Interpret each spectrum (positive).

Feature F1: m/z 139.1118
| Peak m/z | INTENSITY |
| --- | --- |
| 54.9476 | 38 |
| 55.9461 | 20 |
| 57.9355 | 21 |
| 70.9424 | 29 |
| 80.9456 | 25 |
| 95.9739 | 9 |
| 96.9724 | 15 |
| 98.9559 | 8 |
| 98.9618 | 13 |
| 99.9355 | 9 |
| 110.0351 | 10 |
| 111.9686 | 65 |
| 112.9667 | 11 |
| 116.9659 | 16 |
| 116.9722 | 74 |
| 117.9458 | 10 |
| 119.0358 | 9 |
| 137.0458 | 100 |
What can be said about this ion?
Likely inorganic or metal-containing ion. A better scan would help confirm this. Retention 0.2 min.

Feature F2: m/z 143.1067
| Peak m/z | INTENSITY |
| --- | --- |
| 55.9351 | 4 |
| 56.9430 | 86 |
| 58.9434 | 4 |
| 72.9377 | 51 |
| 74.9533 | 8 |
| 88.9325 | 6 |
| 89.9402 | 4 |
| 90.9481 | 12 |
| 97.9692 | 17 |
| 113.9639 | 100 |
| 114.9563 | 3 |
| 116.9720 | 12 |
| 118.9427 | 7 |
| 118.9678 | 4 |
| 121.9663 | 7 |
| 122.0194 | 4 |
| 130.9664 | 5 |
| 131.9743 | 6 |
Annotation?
Likely inorganic or metal-containing ion. Retention 0.2 min.

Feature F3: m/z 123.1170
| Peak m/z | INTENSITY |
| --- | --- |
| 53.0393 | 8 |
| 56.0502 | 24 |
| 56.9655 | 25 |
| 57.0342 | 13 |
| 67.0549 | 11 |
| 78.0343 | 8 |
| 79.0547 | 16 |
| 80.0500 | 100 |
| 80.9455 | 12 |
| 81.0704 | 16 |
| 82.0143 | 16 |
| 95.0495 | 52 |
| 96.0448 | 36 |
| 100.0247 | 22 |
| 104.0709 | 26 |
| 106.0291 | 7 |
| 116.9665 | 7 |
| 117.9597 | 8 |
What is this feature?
Composition C9H15+; not identified further. A better scan would help confirm this. Retention 0.2 min.

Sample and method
Organism: Mus musculus
MS platform: Q Exactive
Preparation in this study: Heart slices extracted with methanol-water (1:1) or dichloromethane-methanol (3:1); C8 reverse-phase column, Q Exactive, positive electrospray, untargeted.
Extract: methanol-water (1:1)
Latitude and longitude as deposited: 35.19 N, 97.44 W
Method: C8 column, positive mode, Q Exactive
Material: heart slices
Project: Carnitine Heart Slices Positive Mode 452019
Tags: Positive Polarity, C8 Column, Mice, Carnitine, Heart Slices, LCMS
